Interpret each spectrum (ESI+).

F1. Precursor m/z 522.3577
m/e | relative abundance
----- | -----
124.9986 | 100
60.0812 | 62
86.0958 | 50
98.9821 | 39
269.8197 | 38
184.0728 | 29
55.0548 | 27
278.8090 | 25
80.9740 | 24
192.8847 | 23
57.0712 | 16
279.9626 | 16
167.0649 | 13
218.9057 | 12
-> Tentative composition C26H53NO7P+. It comes off at 896 s.

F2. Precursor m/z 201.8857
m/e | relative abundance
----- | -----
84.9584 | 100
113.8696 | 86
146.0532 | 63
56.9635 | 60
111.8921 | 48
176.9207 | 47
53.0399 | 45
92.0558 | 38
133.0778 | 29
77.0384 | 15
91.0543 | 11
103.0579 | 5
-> No formula scored well. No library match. It comes off at 896 s.

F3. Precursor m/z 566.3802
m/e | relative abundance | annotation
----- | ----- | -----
184.0730 | 100 | C5H15NO4P+
566.3807 | 18 | C28H57NO8P+ (precursor)
388.1586 | 10 | 
177.1125 | 7 | 
520.0578 | 6 | 
393.2583 | 6 | 
294.1540 | 6 | 
176.0985 | 5 | 
503.2578 | 5 | 
233.9928 | 5 | 
552.7509 | 5 | 
148.0293 | 4 | 
549.3329 | 4 | 
476.2218 | 4 | 
-> Tentative composition C28H57NO8P+. It comes off at 897 s.

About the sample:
Organism: Tunicata
MS platform: 6545 Q-TOF LC/MS
Preparation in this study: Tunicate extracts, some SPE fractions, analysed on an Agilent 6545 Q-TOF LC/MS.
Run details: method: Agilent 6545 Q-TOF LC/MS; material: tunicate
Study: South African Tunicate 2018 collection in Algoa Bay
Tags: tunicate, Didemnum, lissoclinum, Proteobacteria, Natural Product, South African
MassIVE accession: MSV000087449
